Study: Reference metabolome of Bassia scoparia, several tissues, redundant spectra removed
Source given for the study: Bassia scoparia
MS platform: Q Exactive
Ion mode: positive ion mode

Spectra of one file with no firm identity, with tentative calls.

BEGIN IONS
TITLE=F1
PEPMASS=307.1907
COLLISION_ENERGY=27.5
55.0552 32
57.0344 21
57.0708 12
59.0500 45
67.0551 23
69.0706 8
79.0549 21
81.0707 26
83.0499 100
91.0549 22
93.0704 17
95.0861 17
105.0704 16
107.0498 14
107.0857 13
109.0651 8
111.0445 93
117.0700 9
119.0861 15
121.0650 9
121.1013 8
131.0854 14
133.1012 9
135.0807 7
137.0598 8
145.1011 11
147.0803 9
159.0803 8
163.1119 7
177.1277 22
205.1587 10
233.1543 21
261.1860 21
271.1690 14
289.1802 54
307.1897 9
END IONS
A weak lead: FA 18:5;O2, C18H26O4, [M+H]+. (p = 0.51).
Peaks: 55.0552 C4H7+; 57.0344 C3H5O+; 57.0708 C4H9+; 59.0500 C3H7O+; 67.0551 C5H7+; 69.0706 C5H9+; 79.0549 C6H7+; 81.0707 C6H9+; 83.0499 C5H7O+; 91.0549 C7H7+; 93.0704 C7H9+; 95.0861 C7H11+; 105.0704 C8H9+; 107.0498 C7H7O+; 107.0857 C8H11+; 109.0651 C7H9O+; 111.0445 C6H7O2+; 117.0700 C9H9+; 119.0861 C9H11+; 121.0650 C8H9O+; 121.1013 C9H13+; 131.0854 C10H11+; 133.1012 C10H13+; 135.0807 C9H11O+; 137.0598 C8H9O2+; 145.1011 C11H13+; 147.0803 C10H11O+; 159.0803 C11H11O+; 163.1119 C11H15O+; 177.1277 C12H17O+; 205.1587 C14H21O+; 233.1543 C15H21O2+; 261.1860 C17H25O2+; 271.1690 C18H23O2+; 289.1802 C18H25O3+; 307.1897 C18H27O4+ precursor

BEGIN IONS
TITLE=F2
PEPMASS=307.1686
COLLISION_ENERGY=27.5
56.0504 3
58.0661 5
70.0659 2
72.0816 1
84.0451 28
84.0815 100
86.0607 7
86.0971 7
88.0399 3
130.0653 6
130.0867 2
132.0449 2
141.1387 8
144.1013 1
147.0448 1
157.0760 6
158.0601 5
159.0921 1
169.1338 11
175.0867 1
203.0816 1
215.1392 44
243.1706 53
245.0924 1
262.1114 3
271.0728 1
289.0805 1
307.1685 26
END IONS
Tentative formulas, best first: C13H27N2O4S+ 0.55. The first would be C13H26N2O4S as [M+H]+. Under C13H27N2O4S+: peaks explained: 243.1706 C12H23N2O3+, 215.1392 C10H19N2O3+, 169.1338 C9H17N2O+, 158.0601 C10H8NO+, 157.0760 C10H9N2+, 141.1387 C8H17N2+, 130.0653 C9H8N+, 86.0971 C5H12N+, 86.0607 C4H8NO+, 84.0815 C5H10N+, 84.0451 C4H6NO+, 58.0661 C3H8N+. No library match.

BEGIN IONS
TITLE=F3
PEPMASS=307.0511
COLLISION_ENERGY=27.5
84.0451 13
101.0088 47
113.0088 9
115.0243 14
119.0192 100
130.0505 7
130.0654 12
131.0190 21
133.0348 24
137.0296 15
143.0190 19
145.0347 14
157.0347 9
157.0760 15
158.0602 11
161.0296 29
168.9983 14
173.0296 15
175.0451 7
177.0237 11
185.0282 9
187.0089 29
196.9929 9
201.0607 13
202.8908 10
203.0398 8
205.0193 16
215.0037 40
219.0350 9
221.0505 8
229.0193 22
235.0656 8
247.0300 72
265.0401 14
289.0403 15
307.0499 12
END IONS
Losses from the precursor: H2O to 289.0403, C2H2O to 265.0401, C2H4O2 to 247.0300, C6H8O6 to 131.0190. Fragments with one fitting formula: 157.0760 C10H9N2+, 130.0654 C9H8N+, 84.0451 C4H6NO+. No formula scored well. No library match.

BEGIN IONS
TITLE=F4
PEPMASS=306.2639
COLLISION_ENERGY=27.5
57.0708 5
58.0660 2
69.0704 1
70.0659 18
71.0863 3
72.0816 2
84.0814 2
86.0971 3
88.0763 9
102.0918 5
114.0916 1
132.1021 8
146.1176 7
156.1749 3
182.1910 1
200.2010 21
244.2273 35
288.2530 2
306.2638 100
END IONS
[M+H]+ of C16H35NO4; best candidate, uncertain: 2-[2-[2-(2-hydroxyethoxy)ethyl-octylamino]ethoxy]ethanol, CCCCCCCCN(CCOCCO)CCOCCO. (p = 0.59).
Peaks: 57.0708 C4H9+; 58.0660 C3H8N+; 70.0659 C4H8N+; 71.0863 C5H11+; 72.0816 C4H10N+; 84.0814 C5H10N+; 86.0971 C5H12N+; 88.0763 C4H10NO+; 102.0918 C5H12NO+; 132.1021 C6H14NO2+; 146.1176 C7H16NO2+; 156.1749 C10H22N+; 200.2010 C12H26NO+; 244.2273 C14H30NO2+; 288.2530 C16H34NO3+; 306.2638 C16H36NO4+ precursor
Possible structures for C16H35NO4 [M+H]+ (probability): 2-[2-[2-(2-hydroxyethoxy)ethyl-octylamino]ethoxy]ethanol, CCCCCCCCN(CCOCCO)CCOCCO, p=59%; not listed, p=41%

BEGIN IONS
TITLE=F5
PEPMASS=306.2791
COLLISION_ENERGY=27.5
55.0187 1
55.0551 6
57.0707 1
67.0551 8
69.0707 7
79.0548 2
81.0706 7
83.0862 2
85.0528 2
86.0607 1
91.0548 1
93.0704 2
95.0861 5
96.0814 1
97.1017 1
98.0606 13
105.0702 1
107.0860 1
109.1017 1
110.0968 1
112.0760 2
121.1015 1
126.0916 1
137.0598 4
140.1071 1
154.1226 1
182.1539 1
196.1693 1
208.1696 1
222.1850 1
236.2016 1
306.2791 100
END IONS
Ion C20H36NO+, likely [M+H]+ of C20H35NO; structure open. (p = 0.73).
Peaks: 55.0551 C4H7+; 57.0707 C4H9+; 67.0551 C5H7+; 69.0707 C5H9+; 79.0548 C6H7+; 81.0706 C6H9+; 83.0862 C6H11+; 86.0607 C4H8NO+; 91.0548 C7H7+; 93.0704 C7H9+; 95.0861 C7H11+; 97.1017 C7H13+; 98.0606 C5H8NO+; 105.0702 C8H9+; 107.0860 C8H11+; 109.1017 C8H13+; 112.0760 C6H10NO+; 126.0916 C7H12NO+; 140.1071 C8H14NO+; 154.1226 C9H16NO+; 196.1693 C12H22NO+; 208.1696 C13H22NO+; 222.1850 C14H24NO+; 306.2791 C20H36NO+ precursor
Possible structures for C20H35NO [M+H]+ (probability): 2-[(8Z,11Z)-heptadeca-8,11-dienyl]-4,5-dihydro-1,3-oxazole, CCCCCC=CCC=CCCCCCCCC1=NCCO1, p=49%; not listed, p=51%

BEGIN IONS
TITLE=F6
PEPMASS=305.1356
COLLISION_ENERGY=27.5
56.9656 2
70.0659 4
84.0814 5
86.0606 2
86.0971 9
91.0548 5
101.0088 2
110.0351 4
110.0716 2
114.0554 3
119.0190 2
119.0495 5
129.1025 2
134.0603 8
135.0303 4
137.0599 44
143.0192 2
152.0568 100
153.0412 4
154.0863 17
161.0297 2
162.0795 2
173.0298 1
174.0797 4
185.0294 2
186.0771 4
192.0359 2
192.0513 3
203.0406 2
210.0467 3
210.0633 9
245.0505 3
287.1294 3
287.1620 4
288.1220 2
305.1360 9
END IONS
Fragments with one fitting formula: 154.0863 C8H12NO2+, 91.0548 C7H7+, 86.0971 C5H12N+. No formula scored well. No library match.

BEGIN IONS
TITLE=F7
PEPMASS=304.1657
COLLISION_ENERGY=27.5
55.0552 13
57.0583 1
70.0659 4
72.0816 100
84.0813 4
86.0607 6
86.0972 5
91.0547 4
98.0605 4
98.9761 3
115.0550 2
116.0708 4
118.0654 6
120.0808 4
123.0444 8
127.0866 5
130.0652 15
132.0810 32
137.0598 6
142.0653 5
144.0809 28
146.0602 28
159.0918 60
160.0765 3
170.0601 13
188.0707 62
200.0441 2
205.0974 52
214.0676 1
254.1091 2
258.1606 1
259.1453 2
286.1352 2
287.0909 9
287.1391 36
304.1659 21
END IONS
[M+H]+ of C16H21N3O3; probably Val-trp, CC(C)C(N)C(=O)NC(Cc1c[nH]c2ccccc12)C(=O)O or a near isomer. Likely class: Carboxylic acids and derivatives. (p = 0.84).
Peaks: 55.0552 C4H7+; 70.0659 C4H8N+; 72.0816 C4H10N+; 86.0607 C4H8NO+; 86.0972 C5H12N+; 116.0708 C5H10NO2+; 118.0654 C8H8N+; 120.0808 C8H10N+; 123.0444 C7H7O2+; 127.0866 C6H11N2O+; 130.0652 C9H8N+; 132.0810 C9H10N+; 137.0598 C8H9O2+; 142.0653 C10H8N+; 144.0809 C10H10N+; 146.0602 C9H8NO+; 159.0918 C10H11N2+; 170.0601 C11H8NO+; 188.0707 C11H10NO2+; 205.0974 C11H13N2O2+; 287.1391 C16H19N2O3+; 304.1659 C16H22N3O3+ precursor
Possible structures for C16H21N3O3 [M+H]+ (probability): Val-trp, CC(C)C(N)C(=O)NC(Cc1c[nH]c2ccccc12)C(=O)O, p=84%; not listed, p=16%

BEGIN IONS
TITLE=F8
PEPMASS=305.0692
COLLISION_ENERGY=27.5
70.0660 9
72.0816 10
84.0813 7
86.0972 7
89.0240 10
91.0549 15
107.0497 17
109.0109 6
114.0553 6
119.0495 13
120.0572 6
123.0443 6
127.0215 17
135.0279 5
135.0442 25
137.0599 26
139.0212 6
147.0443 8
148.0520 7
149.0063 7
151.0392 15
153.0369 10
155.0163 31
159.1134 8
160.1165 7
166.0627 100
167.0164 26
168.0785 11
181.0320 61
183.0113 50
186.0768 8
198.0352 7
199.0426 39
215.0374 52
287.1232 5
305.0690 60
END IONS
Ion formula probably C12H17O7S+. (p = 0.57).
Peaks: 89.0240 C3H5O3+; 91.0549 C7H7+; 107.0497 C7H7O+; 109.0109 C6H5S+; 119.0495 C8H7O+; 123.0443 C7H7O2+; 127.0215 C6H7OS+; 135.0442 C8H7O2+; 137.0599 C8H9O2+; 139.0212 C7H7OS+; 147.0443 C9H7O2+; 149.0063 C8H5OS+; 151.0392 C8H7O3+; 153.0369 C8H9OS+; 155.0163 C7H7O2S+; 166.0627 C9H10O3+•; 167.0164 C8H7O2S+; 168.0785 C9H12O3+•; 181.0320 C9H9O2S+; 183.0113 C8H7O3S+; 199.0426 C9H11O3S+; 215.0374 C9H11O4S+; 305.0690 C12H17O7S+ precursor
